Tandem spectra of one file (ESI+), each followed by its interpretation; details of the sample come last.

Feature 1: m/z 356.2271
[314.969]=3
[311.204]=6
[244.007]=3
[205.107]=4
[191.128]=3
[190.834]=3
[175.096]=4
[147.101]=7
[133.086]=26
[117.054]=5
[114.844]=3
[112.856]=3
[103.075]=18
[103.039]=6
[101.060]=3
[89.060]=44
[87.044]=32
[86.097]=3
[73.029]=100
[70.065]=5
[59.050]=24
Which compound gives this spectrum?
C15H34NO8+; most likely C15H30O8 as [M+NH4]+. No structure assigned. Estimated probability 0.78. Retention 3.0 min.
Peak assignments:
147.101: C7H15O3+
133.086: C6H13O3+
117.054: C5H9O3+
103.075: C5H11O2+
103.039: C4H7O3+
89.060: C4H9O2+
87.044: C4H7O2+
73.029: C3H5O2+
59.050: C3H7O+
Possible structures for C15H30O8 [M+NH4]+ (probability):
COCCOCCOCCOCCOCCOCCC(=O)OC (0.08)
COCCOCCOCCOCCOCCOCCOCC=O (0.03)
other (0.89)

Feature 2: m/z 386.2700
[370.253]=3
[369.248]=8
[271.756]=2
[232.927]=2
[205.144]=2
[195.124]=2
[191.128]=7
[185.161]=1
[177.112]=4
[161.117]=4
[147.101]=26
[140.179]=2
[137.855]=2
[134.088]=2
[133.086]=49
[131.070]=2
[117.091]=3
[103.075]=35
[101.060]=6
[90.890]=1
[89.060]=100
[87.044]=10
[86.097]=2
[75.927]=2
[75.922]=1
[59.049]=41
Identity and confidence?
Fragments with one fitting formula: 133.086 C6H13O3+, 103.075 C5H11O2+, 89.060 C4H9O2+, 87.044 C4H7O2+, 59.049 C3H7O+. Commonly read as 133.086 (polyethylene glycol unit), 89.060 (polyethylene glycol unit), though other structures fit. Retention 3.1 min.

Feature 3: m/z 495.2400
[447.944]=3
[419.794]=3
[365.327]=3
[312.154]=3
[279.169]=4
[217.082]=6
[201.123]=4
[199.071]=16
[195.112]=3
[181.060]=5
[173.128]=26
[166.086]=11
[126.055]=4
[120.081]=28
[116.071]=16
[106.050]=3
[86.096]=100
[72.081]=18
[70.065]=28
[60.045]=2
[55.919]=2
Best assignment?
Fragments with one fitting formula: 120.081 C8H10N+, 116.071 C5H10NO2+, 86.096 C5H12N+, 72.081 C4H10N+, 70.065 C4H8N+. Commonly read as 120.081 (phenylalanine immonium), 86.096 (leucine or isoleucine immonium), 70.065 (proline immonium), though other structures fit. Retention 3.1 min.

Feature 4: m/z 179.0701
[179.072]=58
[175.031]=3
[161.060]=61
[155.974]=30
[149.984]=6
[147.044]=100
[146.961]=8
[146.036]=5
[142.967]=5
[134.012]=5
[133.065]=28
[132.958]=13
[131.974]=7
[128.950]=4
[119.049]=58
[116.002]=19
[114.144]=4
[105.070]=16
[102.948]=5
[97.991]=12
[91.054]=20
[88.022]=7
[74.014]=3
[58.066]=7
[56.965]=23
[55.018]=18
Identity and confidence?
Mass differences fit H2O to 161.060, CH4O to 147.044, CH2O2 to 133.065, C2H4O2 to 119.049. Tentative formulas, best first: C10H11O3+ 0.97. If right, neutral C10H10O3, [M+H]+. If C10H11O3+: fragment formulas: 161.060 C10H9O2+, 147.044 C9H7O2+, 133.065 C9H9O+, 119.049 C8H7O+, 105.070 C8H9+, 91.054 C7H7+, 55.018 C3H3O+. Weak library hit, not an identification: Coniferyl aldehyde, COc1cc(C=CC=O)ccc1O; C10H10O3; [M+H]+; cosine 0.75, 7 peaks. Retention 3.1 min.

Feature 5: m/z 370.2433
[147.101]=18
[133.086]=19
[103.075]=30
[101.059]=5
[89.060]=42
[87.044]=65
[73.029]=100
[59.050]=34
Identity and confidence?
Best ion formula, uncertain: C16H36NO8+. The call may need more than this one scan. Estimated probability 0.60. Retention 3.4 min.
Peak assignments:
147.101: C7H15O3+
133.086: C6H13O3+
103.075: C5H11O2+
101.059: C5H9O2+
89.060: C4H9O2+
87.044: C4H7O2+
73.029: C3H5O2+
59.050: C3H7O+

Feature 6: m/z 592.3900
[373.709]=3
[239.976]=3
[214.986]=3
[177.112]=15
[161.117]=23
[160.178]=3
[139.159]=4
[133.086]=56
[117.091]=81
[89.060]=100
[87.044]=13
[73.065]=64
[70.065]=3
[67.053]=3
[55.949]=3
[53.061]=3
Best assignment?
[M+NH4]+ of C26H54O13; best candidate, uncertain: CCOCCOCCOCCOCCOCCOCCOCCOCCOCCOCCOCCOCCO. Class: Organooxygen compounds. Estimated probability 0.62. Retention 3.5 min.
Peak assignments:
177.112: C8H17O4+
161.117: C8H17O3+
133.086: C6H13O3+
117.091: C6H13O2+
89.060: C4H9O2+
87.044: C4H7O2+
73.065: C4H9O+
Possible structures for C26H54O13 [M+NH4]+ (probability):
CCOCCOCCOCCOCCOCCOCCOCCOCCOCCOCCOCCOCCO (0.62)
other (0.38)

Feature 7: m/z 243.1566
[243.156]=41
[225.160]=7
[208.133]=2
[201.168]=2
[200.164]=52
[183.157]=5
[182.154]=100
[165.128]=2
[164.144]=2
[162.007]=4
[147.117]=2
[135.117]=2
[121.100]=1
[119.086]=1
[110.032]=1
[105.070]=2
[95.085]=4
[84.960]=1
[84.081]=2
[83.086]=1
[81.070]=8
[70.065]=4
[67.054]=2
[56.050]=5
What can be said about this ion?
Best ion formula, uncertain: C11H24NaO4+. This ion alone may not settle the call. Some main peaks are unassigned, so the spectrum may be mixed. Retention 3.5 min.

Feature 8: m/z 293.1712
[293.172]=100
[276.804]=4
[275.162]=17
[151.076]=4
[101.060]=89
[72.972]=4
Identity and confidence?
Best ion formula, uncertain: C15H26NaO4+. Estimated probability 0.69. Retention 3.7 min.
Peak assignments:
293.172: precursor
275.162: C15H24NaO3+ (H2O lost)
151.076: C9H11O2+
101.060: C5H9O2+

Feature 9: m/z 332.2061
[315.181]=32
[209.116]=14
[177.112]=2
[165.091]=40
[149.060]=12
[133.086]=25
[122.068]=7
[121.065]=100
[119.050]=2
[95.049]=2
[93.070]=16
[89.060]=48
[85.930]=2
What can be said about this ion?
Likely 2-[2-[2-[2-(2-phenoxyethoxy)ethoxy]ethoxy]ethoxy]ethanol, OCCOCCOCCOCCOCCOc1ccccc1 (C16H26O6, [M+NH4]+). Class: Phenol ethers. Estimated probability 0.76. Retention 3.8 min.
Peak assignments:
315.181: C16H27O6+ (NH3 lost)
165.091: C10H13O2+
149.060: C9H9O2+
133.086: C6H13O3+
121.065: C8H9O+
93.070: C7H9+
89.060: C4H9O2+
Possible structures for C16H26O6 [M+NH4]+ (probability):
2-[2-[2-[2-(2-phenoxyethoxy)ethoxy]ethoxy]ethoxy]ethanol, OCCOCCOCCOCCOCCOc1ccccc1 (0.76)
other (0.24)

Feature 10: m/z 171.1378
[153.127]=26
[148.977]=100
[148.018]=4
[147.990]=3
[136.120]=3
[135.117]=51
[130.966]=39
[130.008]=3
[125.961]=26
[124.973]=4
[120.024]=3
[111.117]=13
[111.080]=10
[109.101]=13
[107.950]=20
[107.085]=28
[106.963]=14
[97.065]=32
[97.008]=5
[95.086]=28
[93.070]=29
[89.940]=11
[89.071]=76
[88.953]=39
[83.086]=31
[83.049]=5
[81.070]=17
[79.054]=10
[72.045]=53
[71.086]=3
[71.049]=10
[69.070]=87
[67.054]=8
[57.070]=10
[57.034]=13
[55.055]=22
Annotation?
C10H19O2+; most likely C10H18O2 as [M+H]+. No structure assigned. Estimated probability 0.91. Retention 3.8 min.
Peak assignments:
153.127: C10H17O+ (H2O lost)
135.117: C10H15+ (2 H2O lost)
111.117: C8H15+ (C2H4O2 lost)
111.080: C7H11O+ (C3H8O lost)
109.101: C8H13+ (C2H6O2 lost)
107.085: C8H11+ (C2H8O2 lost)
97.065: C6H9O+ (C4H10O lost)
95.086: C7H11+ (C3H8O2 lost)
93.070: C7H9+ (C3H10O2 lost)
83.086: C6H11+ (C4H8O2 lost)
83.049: C5H7O+ (C5H12O lost)
81.070: C6H9+ (C4H10O2 lost)
79.054: C6H7+ (C4H12O2 lost)
71.049: C4H7O+
69.070: C5H9+
67.054: C5H7+
57.070: C4H9+
57.034: C3H5O+
55.055: C4H7+

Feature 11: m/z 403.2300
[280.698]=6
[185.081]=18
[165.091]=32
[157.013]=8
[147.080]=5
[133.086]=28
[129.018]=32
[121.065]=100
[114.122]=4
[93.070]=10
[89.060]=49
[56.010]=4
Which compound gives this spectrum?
Likely OCCOCCOCCOCCOCCOCCOCCOc1ccccc1 (C20H34O8, [M+H]+). Class: Phenol ethers. Estimated probability 0.71. Retention 4.0 min.
Peak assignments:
185.081: C9H13O4+
165.091: C10H13O2+
157.013: C6H5O5+
147.080: C10H11O+
133.086: C6H13O3+
129.018: C5H5O4+
121.065: C8H9O+
93.070: C7H9+
89.060: C4H9O2+
Possible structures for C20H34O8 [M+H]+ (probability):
OCCOCCOCCOCCOCCOCCOCCOc1ccccc1 (0.71)
other (0.29)

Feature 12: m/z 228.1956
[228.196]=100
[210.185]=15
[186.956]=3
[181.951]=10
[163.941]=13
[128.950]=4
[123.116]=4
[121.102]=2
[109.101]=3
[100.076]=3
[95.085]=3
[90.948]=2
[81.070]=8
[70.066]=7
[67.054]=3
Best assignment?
C13H26NO2+; most likely C13H25NO2 as [M+H]+. No structure assigned. Estimated probability 0.75. Retention 4.1 min.
Peak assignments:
228.196: precursor
210.185: C13H24NO+ (H2O lost)
123.116: C9H15+
121.102: C9H13+
109.101: C8H13+
100.076: C5H10NO+
95.085: C7H11+
81.070: C6H9+
70.066: C4H8N+
67.054: C5H7+

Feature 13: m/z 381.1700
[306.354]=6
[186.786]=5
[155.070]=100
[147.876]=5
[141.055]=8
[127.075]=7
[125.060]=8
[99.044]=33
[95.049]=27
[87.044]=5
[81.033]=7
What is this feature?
Tentative formulas, best first: C23H25O5+ 0.64. If right, neutral C23H24O5, [M+H]+. If C23H25O5+: peaks explained: 155.070 C8H11O3+, 141.055 C7H9O3+, 127.075 C7H11O2+, 125.060 C7H9O2+, 99.044 C5H7O2+, 95.049 C6H7O+, 87.044 C4H7O2+, 81.033 C5H5O+. Retention 4.1 min.

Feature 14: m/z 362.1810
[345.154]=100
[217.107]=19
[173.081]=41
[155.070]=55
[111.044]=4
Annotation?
[M+NH4]+ of C16H24O8; best candidate, uncertain: 1,4,11,14-tetraoxacycloicosane-5,10,15,20-tetrone, O=C1CCCCC(=O)OCCOC(=O)CCCCC(=O)OCCO1. Class: Carboxylic acids and derivatives. Estimated probability 0.54. Retention 4.3 min.
Peak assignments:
345.154: C16H25O8+ (NH3 lost)
217.107: C10H17O5+
173.081: C8H13O4+
155.070: C8H11O3+
111.044: C6H7O2+
Possible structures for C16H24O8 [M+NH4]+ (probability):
1,4,11,14-tetraoxacycloicosane-5,10,15,20-tetrone, O=C1CCCCC(=O)OCCOC(=O)CCCCC(=O)OCCO1 (0.54)
1,6,11,16-tetraoxacycloicosane-2,5,12,15-tetrone, O=C1CCC(=O)OCCCCOC(=O)CCC(=O)OCCCCO1 (0.03)
other (0.43)

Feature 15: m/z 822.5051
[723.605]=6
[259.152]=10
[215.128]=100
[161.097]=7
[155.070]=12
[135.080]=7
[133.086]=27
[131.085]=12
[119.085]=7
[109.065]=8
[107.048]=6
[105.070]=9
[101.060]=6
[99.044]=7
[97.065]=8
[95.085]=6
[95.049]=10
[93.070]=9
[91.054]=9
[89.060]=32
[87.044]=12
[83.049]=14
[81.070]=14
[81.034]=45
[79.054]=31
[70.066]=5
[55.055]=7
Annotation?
Fragments with one fitting formula: 135.080 C9H11O+, 131.085 C10H11+, 119.085 C9H11+, 109.065 C7H9O+, 105.070 C8H9+, 101.060 C5H9O2+, 99.044 C5H7O2+, 95.085 C7H11+, 95.049 C6H7O+, 93.070 C7H9+, 91.054 C7H7+, 89.060 C4H9O2+, 87.044 C4H7O2+, 83.049 C5H7O+, 81.070 C6H9+, 81.034 C5H5O+, 79.054 C6H7+, 70.066 C4H8N+, 55.055 C4H7+. Commonly read as 89.060 (polyethylene glycol unit), though other structures fit. Retention 4.3 min.

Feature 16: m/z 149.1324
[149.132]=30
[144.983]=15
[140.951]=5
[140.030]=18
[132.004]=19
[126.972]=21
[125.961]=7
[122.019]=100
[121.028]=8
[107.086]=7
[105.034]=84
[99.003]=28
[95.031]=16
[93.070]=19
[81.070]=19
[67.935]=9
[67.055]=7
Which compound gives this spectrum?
Best ion formula, uncertain: C11H17+. Some main peaks are unassigned, so the spectrum may be mixed. Retention 4.4 min.

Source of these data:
Sample origin: Homo sapiens
Instrument: Q Exactive
Preparation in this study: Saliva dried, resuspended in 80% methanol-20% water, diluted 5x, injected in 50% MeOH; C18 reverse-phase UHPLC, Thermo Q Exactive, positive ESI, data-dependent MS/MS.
Extract: 80% methanol
Time: 16:00 h
Material: saliva
Title: SEED - Saliva Dataset
Keywords: saliva, human, SEED
